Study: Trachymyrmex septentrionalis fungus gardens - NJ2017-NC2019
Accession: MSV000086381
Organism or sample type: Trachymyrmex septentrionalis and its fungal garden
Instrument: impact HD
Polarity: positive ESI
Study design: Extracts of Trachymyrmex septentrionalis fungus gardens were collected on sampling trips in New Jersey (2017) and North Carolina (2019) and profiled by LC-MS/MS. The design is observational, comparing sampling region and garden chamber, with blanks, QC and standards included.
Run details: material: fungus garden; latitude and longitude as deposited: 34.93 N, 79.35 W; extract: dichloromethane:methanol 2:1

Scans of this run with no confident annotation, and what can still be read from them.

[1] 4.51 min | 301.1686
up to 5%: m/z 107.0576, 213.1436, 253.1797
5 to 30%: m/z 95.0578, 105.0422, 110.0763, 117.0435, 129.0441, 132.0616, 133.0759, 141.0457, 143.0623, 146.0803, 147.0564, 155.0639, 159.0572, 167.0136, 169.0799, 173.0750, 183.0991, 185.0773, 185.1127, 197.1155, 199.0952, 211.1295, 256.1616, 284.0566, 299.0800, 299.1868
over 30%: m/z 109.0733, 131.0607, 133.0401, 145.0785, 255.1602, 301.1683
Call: By mass alone: 133.0759 C8H9N2+, 131.0607 C8H7N2+.

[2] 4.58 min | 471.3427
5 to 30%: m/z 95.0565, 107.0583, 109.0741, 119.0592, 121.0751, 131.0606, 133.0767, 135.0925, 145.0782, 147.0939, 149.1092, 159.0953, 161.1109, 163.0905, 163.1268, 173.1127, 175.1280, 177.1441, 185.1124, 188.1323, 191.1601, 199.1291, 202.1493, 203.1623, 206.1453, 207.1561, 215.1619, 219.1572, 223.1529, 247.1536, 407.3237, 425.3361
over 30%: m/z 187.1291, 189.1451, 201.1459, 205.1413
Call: Mass differences fit CH2O2 to 425.3361. By mass alone: 131.0606 C8H7N2+.

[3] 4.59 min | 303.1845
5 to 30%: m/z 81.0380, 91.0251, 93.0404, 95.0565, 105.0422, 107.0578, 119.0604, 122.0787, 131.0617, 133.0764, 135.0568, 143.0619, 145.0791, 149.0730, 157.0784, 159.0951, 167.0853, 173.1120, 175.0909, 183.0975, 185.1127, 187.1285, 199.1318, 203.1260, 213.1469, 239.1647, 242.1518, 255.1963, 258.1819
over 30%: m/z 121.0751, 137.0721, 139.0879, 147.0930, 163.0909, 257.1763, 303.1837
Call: By mass alone: 133.0764 C8H9N2+, 119.0604 C7H7N2+.

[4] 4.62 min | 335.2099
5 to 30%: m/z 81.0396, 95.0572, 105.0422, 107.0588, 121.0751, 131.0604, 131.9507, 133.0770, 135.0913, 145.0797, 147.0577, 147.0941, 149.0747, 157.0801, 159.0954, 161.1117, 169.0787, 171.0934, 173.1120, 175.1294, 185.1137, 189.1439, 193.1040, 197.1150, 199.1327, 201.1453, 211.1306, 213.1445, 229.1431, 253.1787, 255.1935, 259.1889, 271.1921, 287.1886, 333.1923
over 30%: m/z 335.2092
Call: Mass differences fit CH2O2 + H2O to 271.1921. By mass alone: 135.0913 C8H11N2+, 131.0604 C8H7N2+.

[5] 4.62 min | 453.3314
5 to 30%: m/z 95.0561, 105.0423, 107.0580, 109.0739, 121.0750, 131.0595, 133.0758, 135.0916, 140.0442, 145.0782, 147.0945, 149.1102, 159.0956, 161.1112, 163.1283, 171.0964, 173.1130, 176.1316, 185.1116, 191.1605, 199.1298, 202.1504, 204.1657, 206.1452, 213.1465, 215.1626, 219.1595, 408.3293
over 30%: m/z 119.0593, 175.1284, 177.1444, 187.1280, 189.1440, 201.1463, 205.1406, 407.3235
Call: By mass alone: 135.0916 C8H11N2+, 133.0758 C8H9N2+.

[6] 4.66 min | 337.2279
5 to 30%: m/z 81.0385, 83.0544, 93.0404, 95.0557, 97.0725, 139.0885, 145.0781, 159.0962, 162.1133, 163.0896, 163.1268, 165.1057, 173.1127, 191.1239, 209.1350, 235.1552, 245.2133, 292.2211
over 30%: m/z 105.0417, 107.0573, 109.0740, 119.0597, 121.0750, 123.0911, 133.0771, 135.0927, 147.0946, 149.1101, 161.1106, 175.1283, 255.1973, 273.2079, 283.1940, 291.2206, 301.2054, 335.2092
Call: Mass differences fit 2 H2O to 301.2054, CH2O2 to 291.2206.

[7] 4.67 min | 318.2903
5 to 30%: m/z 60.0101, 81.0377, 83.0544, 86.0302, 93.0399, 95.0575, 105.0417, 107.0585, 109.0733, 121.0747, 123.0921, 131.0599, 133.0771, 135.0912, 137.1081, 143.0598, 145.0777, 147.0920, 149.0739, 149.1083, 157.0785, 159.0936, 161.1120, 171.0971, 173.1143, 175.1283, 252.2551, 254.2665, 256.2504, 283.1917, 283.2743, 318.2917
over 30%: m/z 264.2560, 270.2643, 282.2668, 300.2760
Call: By mass alone: 147.0920 C9H11N2+, 135.0912 C8H11N2+, 123.0921 C7H11N2+.

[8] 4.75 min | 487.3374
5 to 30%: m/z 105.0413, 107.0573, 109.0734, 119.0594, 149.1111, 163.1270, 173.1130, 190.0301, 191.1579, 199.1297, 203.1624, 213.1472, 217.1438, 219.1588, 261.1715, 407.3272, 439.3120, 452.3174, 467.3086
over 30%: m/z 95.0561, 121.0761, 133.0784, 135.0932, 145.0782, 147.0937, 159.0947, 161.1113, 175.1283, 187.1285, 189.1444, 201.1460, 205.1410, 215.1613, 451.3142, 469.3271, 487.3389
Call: Mass differences fit 2 H2O to 451.3142. By mass alone: 121.0761 C7H9N2+.

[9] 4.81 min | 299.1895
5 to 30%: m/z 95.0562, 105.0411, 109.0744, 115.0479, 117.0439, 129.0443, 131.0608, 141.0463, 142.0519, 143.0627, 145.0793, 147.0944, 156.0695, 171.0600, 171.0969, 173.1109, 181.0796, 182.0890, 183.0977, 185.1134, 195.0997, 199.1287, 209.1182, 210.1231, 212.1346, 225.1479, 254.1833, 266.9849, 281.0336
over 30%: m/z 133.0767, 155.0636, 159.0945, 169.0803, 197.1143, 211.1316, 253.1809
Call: Unassigned.

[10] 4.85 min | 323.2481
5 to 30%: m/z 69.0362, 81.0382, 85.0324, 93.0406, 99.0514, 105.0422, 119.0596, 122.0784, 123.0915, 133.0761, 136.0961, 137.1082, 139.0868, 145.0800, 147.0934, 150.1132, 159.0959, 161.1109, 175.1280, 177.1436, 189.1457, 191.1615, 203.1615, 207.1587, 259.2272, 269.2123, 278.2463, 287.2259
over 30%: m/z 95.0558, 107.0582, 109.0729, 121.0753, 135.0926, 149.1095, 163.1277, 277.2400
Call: By mass alone: 133.0761 C8H9N2+, 123.0915 C7H11N2+.

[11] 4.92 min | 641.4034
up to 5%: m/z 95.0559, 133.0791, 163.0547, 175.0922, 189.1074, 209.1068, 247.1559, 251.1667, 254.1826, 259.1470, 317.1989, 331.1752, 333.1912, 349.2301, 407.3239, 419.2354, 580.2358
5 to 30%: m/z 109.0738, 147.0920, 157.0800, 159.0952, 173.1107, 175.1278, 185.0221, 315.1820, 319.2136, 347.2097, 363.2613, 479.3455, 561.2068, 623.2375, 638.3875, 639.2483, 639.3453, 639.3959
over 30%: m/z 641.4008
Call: Best ion formula, uncertain: C36H58NaO8+. This scan alone may not settle the call.

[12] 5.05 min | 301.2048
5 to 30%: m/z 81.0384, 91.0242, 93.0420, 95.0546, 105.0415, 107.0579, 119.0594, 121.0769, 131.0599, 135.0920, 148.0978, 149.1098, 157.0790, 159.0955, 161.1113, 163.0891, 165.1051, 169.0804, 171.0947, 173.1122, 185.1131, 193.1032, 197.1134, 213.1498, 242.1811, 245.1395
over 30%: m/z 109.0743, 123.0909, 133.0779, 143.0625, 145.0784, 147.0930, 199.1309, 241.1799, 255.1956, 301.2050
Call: Unknown.

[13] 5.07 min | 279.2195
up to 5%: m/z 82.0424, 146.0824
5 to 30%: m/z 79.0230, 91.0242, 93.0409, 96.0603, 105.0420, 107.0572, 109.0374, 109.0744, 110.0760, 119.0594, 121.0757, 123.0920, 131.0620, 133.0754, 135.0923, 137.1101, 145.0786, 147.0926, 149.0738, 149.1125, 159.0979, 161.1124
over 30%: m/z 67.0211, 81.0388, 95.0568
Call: By mass alone: 123.0920 C7H11N2+, 121.0757 C7H9N2+.

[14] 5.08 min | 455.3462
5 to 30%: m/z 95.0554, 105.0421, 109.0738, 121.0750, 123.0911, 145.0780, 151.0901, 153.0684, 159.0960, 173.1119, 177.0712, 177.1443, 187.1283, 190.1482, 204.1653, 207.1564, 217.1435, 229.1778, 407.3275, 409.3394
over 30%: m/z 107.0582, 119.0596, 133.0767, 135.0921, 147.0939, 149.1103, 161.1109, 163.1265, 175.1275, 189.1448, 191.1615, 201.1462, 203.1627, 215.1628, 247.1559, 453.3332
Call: Mass differences fit CH2O2 to 409.3394. By mass alone: 135.0921 C8H11N2+.

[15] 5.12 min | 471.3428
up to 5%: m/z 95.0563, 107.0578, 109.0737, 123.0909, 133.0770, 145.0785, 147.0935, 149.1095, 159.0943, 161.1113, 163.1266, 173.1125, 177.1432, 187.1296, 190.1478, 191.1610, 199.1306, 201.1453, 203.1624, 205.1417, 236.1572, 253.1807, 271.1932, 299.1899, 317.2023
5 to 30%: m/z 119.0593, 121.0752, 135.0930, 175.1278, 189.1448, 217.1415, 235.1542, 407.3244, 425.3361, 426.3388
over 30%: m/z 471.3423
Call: Mass differences fit CH2O2 to 425.3361.

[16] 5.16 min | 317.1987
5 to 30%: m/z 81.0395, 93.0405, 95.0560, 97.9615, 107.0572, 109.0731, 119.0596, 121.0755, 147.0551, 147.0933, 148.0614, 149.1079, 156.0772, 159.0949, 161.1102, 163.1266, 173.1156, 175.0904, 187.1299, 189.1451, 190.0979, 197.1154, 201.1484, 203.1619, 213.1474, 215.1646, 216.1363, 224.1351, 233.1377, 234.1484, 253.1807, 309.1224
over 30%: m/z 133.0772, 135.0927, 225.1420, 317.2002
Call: By mass alone: 156.0772 C6H10N3O2+, 121.0755 C7H9N2+.
